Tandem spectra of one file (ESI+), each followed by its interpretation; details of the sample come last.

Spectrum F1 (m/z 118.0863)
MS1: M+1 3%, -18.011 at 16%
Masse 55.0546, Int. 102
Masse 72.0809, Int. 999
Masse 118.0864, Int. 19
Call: Ion formula C5H12NO2+; adduct and structure open. Likely class: Carboxylic acids and derivatives. May be an in-source fragment. Observed at 3.9 min. CE 40.
Peak assignments: 118.0864 precursor | 72.0809 C4H10N+ loss of CH2O2 | 55.0546 C4H7+ loss of CH5NO2

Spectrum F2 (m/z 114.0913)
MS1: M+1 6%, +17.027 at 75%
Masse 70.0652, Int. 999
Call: Ion formula C6H12NO+; adduct and structure open. This ion alone may not settle the call. Observed at 3.9 min. CE 40.
Peak assignments: 70.0652 C4H8N+ loss of C2H4O

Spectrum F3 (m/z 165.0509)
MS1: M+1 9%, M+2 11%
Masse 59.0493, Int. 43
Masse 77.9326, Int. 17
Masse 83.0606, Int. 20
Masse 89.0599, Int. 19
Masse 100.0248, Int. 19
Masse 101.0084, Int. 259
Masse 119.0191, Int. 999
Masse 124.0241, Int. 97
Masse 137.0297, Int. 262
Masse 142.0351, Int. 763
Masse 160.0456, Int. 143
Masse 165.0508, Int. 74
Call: Likely magnesium adduct ion: MgC6H9N2O2+. Observed at 4.0 min. CE 40.

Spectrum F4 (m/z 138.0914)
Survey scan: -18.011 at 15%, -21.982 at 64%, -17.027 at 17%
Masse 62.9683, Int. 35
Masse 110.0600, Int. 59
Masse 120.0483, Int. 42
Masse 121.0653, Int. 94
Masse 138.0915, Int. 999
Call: C8H12NO+; most likely C8H11NO as [M+H]+. No structure assigned. Observed at 4.0 min. CE 40.
Candidates for C8H11NO [M+H]+, with the chance of each: 2-(6-aminocyclohexa-2,4-dien-1-ylidene)ethanol, NC1C=CC=CC1=CCO (7%) | 4-Methoxybenzylamine, COc1ccc(CN)cc1 (5%) | 3-methyl-2,3,6,7-tetrahydro-1,2-benzoxazole, CC1NOC2=C1C=CCC2 (4%) | Tyramine, NCCc1ccc(O)cc1 (3%) | other (81%)
Peak assignments: 138.0915 precursor | 121.0653 C8H9O+ loss of NH3 | 110.0600 C6H8NO+ loss of C2H4

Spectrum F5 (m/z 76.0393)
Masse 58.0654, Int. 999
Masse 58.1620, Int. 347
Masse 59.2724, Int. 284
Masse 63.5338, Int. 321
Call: Tentative composition C2H6NO2+. A better scan would help confirm this. Some main peaks are unassigned, so the spectrum may be mixed. Observed at 4.1 min. CE 40.

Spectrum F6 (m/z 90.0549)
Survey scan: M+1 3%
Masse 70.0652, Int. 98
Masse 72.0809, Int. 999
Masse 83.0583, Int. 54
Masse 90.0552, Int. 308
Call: Ion formula C3H8NO2+; adduct and structure open. Some main peaks are unassigned, so the spectrum may be mixed. Observed at 4.1 min. CE 40.

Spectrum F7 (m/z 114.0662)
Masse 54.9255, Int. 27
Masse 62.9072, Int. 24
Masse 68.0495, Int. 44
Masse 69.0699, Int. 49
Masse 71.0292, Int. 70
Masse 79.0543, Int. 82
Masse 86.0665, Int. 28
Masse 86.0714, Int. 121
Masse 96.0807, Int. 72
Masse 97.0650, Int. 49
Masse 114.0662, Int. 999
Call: [M+H]+ of C4H7N3O; a weak lead is Creatinine, CN1CC(=O)NC1=N or something close to it. The spectrum may be mixed. Observed at 4.1 min. CE 40.

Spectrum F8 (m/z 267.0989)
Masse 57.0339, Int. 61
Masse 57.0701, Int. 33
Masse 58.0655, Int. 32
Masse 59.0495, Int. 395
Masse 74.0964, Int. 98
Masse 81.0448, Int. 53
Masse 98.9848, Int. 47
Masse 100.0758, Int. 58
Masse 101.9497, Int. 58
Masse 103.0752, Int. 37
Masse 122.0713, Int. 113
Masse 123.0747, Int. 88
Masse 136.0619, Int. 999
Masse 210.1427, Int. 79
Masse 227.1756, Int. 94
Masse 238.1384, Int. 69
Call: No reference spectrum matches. No formula scored well. By mass alone: 122.0713 C6H8N3+, 81.0448 C4H5N2+, 74.0964 C4H12N+, 59.0495 C3H7O+, 57.0339 C3H5O+. The spectrum may be mixed. Observed at 4.2 min. CE 40.

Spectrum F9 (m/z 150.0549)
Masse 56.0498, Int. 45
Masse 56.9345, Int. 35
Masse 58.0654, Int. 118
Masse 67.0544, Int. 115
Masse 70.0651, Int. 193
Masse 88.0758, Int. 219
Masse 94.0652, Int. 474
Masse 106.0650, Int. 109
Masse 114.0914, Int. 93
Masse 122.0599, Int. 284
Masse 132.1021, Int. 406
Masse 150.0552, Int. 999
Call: Ion formula C8H8NO2+; adduct and structure open. The spectrum may be mixed. Observed at 4.2 min. CE 40.

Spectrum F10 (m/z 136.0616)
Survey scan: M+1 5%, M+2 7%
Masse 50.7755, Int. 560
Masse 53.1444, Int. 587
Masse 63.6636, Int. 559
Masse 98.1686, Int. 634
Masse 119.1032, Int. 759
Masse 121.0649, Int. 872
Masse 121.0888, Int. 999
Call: Tentative composition C5H6N5+. Some main peaks are unassigned, so the spectrum may be mixed. Observed at 4.2 min. CE 40.

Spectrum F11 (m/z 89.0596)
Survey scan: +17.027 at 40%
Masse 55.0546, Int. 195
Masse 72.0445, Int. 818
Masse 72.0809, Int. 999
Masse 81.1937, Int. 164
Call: Tentative composition C4H9O2+. A better scan would help confirm this. Some main peaks are unassigned, so the spectrum may be mixed. Observed at 4.3 min. CE 40.

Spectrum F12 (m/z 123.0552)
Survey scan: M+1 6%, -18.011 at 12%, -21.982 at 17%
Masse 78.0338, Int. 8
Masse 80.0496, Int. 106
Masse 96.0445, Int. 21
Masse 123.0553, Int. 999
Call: Likely Nicotinamide, NC(=O)c1cccnc1 or a close isomer (C6H6N2O, [M+H]+). Likely class: Pyridines and derivatives. Observed at 4.3 min. CE 40.
Candidates for C6H6N2O [M+H]+, with the chance of each: Nicotinamide, NC(=O)c1cccnc1 (45%) | other (55%)
Peak assignments: 123.0553 precursor | 96.0445 C5H6NO+ loss of HCN | 80.0496 C5H6N+ loss of HNCO | 78.0338 C5H4N+ loss of CH3NO

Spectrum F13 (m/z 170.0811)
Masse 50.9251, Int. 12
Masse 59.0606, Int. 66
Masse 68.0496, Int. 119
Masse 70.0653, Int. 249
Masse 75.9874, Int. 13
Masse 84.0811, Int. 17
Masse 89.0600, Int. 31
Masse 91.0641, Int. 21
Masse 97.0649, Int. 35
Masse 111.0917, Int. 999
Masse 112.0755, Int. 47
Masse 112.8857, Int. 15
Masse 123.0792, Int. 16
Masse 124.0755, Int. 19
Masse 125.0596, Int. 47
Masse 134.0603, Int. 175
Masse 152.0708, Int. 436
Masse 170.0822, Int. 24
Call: Ion formula C8H12NO3+; adduct and structure open. Some main peaks are unassigned, so the spectrum may be mixed. The spectrum may be mixed. Observed at 4.3 min. CE 40.

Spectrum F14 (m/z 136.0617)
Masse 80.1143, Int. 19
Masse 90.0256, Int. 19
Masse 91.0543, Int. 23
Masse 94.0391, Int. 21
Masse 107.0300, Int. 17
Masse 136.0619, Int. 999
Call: Tentative composition C5H6N5+. Observed at 4.4 min. CE 40.

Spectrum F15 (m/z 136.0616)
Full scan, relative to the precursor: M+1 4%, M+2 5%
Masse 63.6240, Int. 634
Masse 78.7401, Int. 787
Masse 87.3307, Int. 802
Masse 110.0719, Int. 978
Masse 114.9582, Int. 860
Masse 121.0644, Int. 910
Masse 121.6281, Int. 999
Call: Tentative composition C5H6N5+. Some main peaks are unassigned, so the spectrum may be mixed. Observed at 4.4 min. CE 40.

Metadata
Species: Mus musculus
Acquired on: Thermo Q Exactive Plus Orbitrap
Dose: 20 ng/mL
Time: 16 hours
Treatment: IL-4
Genotype: wild type
Material: bone marrow-derived macrophages
This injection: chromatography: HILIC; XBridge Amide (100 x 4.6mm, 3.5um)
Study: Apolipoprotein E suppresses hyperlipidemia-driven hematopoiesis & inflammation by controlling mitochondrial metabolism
